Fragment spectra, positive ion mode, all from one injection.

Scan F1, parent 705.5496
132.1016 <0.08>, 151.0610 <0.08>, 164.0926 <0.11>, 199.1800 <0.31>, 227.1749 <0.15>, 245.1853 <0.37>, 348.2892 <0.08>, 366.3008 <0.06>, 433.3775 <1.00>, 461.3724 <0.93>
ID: Small ions: 164.0926 C7H10N5+, 151.0610 C6H7N4O+, 132.1016 C6H14NO2+. No formula scored well. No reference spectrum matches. tR 13.3 min.

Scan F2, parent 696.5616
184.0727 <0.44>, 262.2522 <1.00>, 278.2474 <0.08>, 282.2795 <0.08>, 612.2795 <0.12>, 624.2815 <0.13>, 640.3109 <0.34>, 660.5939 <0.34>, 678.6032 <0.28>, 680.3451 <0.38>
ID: No formula scored well. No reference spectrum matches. tR 13.5 min.

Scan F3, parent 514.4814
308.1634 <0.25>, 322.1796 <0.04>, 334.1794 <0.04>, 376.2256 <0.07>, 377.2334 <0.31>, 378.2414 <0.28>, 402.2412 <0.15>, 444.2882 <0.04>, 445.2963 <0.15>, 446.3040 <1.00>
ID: Tentative composition C31H64NO4+. A better scan would help confirm this. Much of the strong signal is not assigned to this ion. tR 13.3 min.

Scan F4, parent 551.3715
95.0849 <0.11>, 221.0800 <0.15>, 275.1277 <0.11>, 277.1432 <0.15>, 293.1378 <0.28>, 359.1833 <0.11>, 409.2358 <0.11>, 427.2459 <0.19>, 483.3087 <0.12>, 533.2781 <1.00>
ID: Tentative composition C35H51O5+. tR 13.8 min.
Peak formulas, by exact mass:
95.0849 = C7H11+
221.0800 = C12H13O4+
275.1277 = C16H19O4+
277.1432 = C16H21O4+
293.1378 = C16H21O5+
359.1833 = C21H27O5+
409.2358 = C26H33O4+
427.2459 = C26H35O5+
483.3087 = C30H43O5+
Structure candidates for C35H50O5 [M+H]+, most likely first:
CC(C)=CCCC1(C)C(CC=C(C)C)CC2(CC=C(C)C)C(=O)C1(C(=O)C(C)C)C(=O)C1=C2OC(C)(C)C2OC12 (in silico): 6%
CC(C)=CCCC(C)=CCC12CC3C(C4OC4(C)C)C(CC=C(C)C)(C1=O)C(=O)C(C(=O)C(C)C)(C2=O)C3(C)C: 4%
not listed: 90%

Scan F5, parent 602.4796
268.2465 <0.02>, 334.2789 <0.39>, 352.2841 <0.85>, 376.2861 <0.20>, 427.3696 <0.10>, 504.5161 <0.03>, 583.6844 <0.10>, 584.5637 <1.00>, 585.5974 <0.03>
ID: Composition C34H68NO5S+; not identified further. This ion alone may not settle the call. tR 13.4 min.

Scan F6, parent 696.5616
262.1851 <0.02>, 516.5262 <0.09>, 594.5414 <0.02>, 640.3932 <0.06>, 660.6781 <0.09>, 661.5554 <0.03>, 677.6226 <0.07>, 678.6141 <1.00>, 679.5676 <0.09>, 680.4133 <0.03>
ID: Reads as inorganic or metal-containing ion. tR 13.5 min.

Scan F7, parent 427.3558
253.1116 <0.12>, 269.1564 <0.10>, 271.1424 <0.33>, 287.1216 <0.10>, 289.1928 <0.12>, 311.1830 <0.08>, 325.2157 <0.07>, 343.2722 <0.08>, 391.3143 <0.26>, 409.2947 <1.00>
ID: Composition C29H47O2+; not identified further. A better scan would help confirm this. Much of the strong signal is not assigned to this ion. tR 13.2 min.

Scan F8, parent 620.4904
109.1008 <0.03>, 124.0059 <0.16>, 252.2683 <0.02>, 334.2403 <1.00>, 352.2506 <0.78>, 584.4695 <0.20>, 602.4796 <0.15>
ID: [M+H]+ of C34H69NO6S; a weak lead is Sulfobacin A, CC(C)CCCCCCCCCCCC(O)CC(=O)NC(CS(=O)(=O)O)C(O)CCCCCCCCCCCC(C)C or something close to it. tR 13.5 min.
Peak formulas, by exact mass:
124.0059 = C2H6NO3S+
334.2403 = C17H36NO3S+
352.2506 = C17H38NO4S+
584.4695 = C34H66NO4S+
602.4796 = C34H68NO5S+
Structure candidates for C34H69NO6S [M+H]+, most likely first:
Sulfobacin A, CC(C)CCCCCCCCCCCC(O)CC(=O)NC(CS(=O)(=O)O)C(O)CCCCCCCCCCCC(C)C: 53%
CCCCCCCCCCCCCCCC(O)C(=O)NC(CS(=O)(=O)O)C(O)CCCCCCCCCCCCCC: 9%
not listed: 38%

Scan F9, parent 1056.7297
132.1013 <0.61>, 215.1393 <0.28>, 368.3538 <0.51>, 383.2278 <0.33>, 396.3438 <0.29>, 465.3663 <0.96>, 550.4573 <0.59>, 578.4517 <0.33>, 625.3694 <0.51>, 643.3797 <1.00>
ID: Small ions: 132.1013 C6H14NO2+. No formula scored well. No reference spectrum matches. tR 13.3 min.

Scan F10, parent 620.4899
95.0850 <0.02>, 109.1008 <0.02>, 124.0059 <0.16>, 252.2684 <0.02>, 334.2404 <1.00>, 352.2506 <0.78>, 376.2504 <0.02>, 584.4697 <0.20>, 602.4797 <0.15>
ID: [M+H]+ of C34H69NO6S; a weak lead is Sulfobacin A, CC(C)CCCCCCCCCCCC(O)CC(=O)NC(CS(=O)(=O)O)C(O)CCCCCCCCCCCC(C)C or something close to it. tR 13.3 min.
Peak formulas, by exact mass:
124.0059 = C2H6NO3S+
334.2404 = C17H36NO3S+
352.2506 = C17H38NO4S+
584.4697 = C34H66NO4S+
602.4797 = C34H68NO5S+
Structure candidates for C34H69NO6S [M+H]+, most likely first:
Sulfobacin A, CC(C)CCCCCCCCCCCC(O)CC(=O)NC(CS(=O)(=O)O)C(O)CCCCCCCCCCCC(C)C: 53%
CCCCCCCCCCCCCCCC(O)C(=O)NC(CS(=O)(=O)O)C(O)CCCCCCCCCCCCCC: 9%
not listed: 38%

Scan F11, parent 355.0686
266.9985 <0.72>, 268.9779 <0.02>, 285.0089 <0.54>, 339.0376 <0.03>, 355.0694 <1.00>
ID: Reads as siloxane background ion. tR 13.5 min.

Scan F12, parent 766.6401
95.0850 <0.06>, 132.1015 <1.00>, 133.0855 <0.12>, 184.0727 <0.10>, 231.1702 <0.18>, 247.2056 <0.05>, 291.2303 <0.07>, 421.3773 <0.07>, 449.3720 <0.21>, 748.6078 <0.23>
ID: Small ions: 133.0855 C6H13O3+, 132.1015 C6H14NO2+, 95.0850 C7H11+. No formula scored well. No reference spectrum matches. tR 13.6 min.

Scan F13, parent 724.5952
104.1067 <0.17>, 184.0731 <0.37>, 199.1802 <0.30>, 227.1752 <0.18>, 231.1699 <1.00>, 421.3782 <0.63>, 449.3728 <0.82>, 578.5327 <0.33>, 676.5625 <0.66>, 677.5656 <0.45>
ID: Small ions: 104.1067 C5H14NO+. Often a marker: 104.1067 (choline); isomers are possible. No formula scored well. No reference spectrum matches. tR 13.5 min.

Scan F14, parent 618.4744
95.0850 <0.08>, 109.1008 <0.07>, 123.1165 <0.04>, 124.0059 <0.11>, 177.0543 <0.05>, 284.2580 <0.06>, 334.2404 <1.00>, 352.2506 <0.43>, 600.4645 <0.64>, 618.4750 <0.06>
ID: [M+H]+ of C34H67NO6S; a weak lead is CCCCCCCCCCCC=CCCCCCCC(O)C(=O)NC(CS(=O)(=O)O)C(O)CCCCCCCCCC or something close to it. tR 13.8 min.
Peak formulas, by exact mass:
95.0850 = C7H11+
109.1008 = C8H13+
123.1165 = C9H15+
124.0059 = C2H6NO3S+
177.0543 = C10H9O3+
284.2580 = C17H34NO2+
334.2404 = C17H36NO3S+
352.2506 = C17H38NO4S+
600.4645 = C34H66NO5S+
618.4750 = C34H68NO6S+ (precursor)

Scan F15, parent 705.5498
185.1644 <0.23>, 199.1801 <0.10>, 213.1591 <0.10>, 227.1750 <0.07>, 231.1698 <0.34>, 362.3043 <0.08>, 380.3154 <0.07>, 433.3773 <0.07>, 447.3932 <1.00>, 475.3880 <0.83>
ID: Ranked ion formulas (unconfirmed): C38H78N2O7P+ (95% of fragment height); C40H73N4O6+ (95% of fragment height). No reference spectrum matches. tR 13.8 min.

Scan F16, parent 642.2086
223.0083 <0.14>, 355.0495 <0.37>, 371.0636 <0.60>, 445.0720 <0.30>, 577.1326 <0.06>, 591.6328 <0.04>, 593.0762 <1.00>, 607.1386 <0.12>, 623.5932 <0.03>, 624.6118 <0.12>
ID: Reads as siloxane background ion. A better scan would help confirm this. tR 13.6 min.

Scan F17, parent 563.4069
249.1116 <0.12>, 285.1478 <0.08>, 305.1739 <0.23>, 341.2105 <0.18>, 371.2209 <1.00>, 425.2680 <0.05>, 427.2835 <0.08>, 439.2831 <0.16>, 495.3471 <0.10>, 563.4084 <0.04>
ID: Ranked ion formulas (unconfirmed): C37H55O4+ (97% of fragment height). Assuming C37H55O4+: fragments: 495.3471 C32H47O4+, 439.2831 C28H39O4+, 427.2835 C27H39O4+, 425.2680 C27H37O4+, 371.2209 C23H31O4+, 341.2105 C22H29O3+, 305.1739 C18H25O4+, 285.1478 C18H21O3+, 249.1116 C14H17O4+. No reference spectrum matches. tR 13.8 min.

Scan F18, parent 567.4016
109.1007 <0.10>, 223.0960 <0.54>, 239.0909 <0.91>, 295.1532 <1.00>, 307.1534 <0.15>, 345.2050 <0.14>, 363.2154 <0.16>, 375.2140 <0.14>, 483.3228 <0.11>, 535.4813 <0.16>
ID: [M+H]+ of C36H54O5; a weak lead is Furoadhyperforin B, CCC(C)C(=O)C12C(=O)C3=C(OC(C(C)(C)O)C3)C(CC=C(C)C)(CC(CC=C(C)C)C1(C)CCC=C(C)C)C2=O or something close to it. tR 13.8 min.
Peak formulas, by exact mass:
109.1007 = C8H13+
223.0960 = C12H15O4+
239.0909 = C12H15O5+
295.1532 = C16H23O5+
307.1534 = C17H23O5+
345.2050 = C21H29O4+
363.2154 = C21H31O5+
375.2140 = C22H31O5+
483.3228 = C34H43O2+

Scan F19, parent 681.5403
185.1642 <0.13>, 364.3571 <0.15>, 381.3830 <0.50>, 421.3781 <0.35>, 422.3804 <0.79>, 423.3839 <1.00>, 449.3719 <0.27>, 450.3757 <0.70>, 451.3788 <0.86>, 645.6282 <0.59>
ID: No formula scored well. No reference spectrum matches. tR 13.7 min.

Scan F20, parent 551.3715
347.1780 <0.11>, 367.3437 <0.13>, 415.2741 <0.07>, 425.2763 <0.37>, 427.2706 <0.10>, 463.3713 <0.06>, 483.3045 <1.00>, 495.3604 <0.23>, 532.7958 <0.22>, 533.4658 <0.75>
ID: Tentative composition C35H51O5+. A better scan would help confirm this. Much of the strong signal is not assigned to this ion. tR 13.8 min.

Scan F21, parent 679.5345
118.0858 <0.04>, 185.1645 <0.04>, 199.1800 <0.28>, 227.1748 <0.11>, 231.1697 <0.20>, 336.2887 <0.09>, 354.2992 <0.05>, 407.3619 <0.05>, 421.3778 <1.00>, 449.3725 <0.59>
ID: Ranked ion formulas (unconfirmed): C36H76N2O7P+ (93% of fragment height). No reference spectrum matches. tR 13.4 min.

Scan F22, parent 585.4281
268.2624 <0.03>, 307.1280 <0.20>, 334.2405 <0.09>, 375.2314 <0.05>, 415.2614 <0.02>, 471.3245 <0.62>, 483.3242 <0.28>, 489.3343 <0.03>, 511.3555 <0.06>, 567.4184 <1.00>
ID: Mass differences fit H2O to 567.4184. Ranked ion formulas (unconfirmed): C32H61N2O5S+ (97% of fragment height). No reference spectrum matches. tR 13.7 min.

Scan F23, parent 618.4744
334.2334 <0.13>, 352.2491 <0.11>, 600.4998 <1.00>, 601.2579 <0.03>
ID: Composition C34H68NO6S+; not identified further. A better scan would help confirm this. Much of the strong signal is not assigned to this ion. tR 13.8 min.

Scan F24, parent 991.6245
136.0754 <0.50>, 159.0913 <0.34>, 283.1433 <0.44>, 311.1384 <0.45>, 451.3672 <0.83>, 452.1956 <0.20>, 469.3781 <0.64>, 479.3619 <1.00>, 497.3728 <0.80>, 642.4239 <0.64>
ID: Small ions: 159.0913 C10H11N2+, 136.0754 C8H10NO+. Often a marker: 159.0913 (tryptophan immonium), 136.0754 (tyrosine immonium); isomers are possible. No formula scored well. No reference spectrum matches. tR 13.7 min.

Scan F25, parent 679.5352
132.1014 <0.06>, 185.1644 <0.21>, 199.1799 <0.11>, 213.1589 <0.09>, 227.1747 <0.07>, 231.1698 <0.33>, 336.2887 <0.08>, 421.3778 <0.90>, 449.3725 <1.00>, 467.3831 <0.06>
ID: Ranked ion formulas (unconfirmed): C36H76N2O7P+ (98% of fragment height). Top candidate: [M+H]+ of C36H75N2O7P. Assuming C36H76N2O7P+: fragment formulas: 467.3831 C25H56O5P+, 449.3725 C25H54O4P+, 421.3778 C24H54O3P+, 336.2887 C21H38NO2+, 231.1698 C11H23N2O3+, 227.1747 C12H23N2O2+, 213.1589 C11H21N2O2+, 199.1799 C11H23N2O+, 185.1644 C10H21N2O+, 132.1014 C6H14NO2+. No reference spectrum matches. tR 13.6 min.

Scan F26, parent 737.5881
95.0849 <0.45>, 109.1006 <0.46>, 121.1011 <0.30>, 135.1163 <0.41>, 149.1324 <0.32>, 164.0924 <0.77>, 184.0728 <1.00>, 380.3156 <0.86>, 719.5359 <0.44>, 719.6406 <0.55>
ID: Small ions: 149.1324 C11H17+, 135.1163 C10H15+, 121.1011 C9H13+, 109.1006 C8H13+, 95.0849 C7H11+. No formula scored well. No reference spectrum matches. tR 13.7 min.

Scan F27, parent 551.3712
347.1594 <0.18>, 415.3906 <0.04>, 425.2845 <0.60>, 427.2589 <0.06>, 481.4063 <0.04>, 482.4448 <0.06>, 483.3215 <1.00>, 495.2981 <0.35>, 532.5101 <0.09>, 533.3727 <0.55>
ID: Tentative composition C35H51O5+. A better scan would help confirm this. Much of the strong signal is not assigned to this ion. tR 13.6 min.

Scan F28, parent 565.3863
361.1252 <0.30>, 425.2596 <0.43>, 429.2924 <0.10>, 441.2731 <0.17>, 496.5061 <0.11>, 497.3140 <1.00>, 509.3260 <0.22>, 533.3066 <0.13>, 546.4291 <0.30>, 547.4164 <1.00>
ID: Tentative composition C36H53O5+. A better scan would help confirm this. Much of the strong signal is not assigned to this ion. tR 13.4 min.

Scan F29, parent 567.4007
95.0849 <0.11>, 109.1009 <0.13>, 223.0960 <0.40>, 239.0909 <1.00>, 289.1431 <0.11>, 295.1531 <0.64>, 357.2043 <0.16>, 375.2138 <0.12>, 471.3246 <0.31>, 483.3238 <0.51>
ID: [M+H]+ of C36H54O5; a weak lead is Furoadhyperforin B, CCC(C)C(=O)C12C(=O)C3=C(OC(C(C)(C)O)C3)C(CC=C(C)C)(CC(CC=C(C)C)C1(C)CCC=C(C)C)C2=O or something close to it. tR 13.7 min.
Peak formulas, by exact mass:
95.0849 = C7H11+
109.1009 = C8H13+
223.0960 = C12H15O4+
239.0909 = C12H15O5+
289.1431 = C17H21O4+
295.1531 = C16H23O5+
357.2043 = C22H29O4+
375.2138 = C22H31O5+
471.3246 = C33H43O2+
483.3238 = C34H43O2+

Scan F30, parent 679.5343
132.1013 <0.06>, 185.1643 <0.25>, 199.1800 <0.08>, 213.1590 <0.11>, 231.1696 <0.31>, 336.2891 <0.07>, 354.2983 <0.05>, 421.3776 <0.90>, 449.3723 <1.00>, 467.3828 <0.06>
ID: Ranked ion formulas (unconfirmed): C36H76N2O7P+ (95% of fragment height). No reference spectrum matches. tR 13.7 min.

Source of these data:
Source given for the study: soil microbial community
Mass spectrometer: LTQ Orbitrap Velos Pro
Preparation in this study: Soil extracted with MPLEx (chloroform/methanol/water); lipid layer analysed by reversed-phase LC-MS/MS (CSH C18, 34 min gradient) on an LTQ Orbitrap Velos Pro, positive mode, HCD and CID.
Treatment: dry soil, no rewetting
Method: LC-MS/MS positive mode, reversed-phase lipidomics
Material: arid grassland soil
Time: 0 min after wet-up
Data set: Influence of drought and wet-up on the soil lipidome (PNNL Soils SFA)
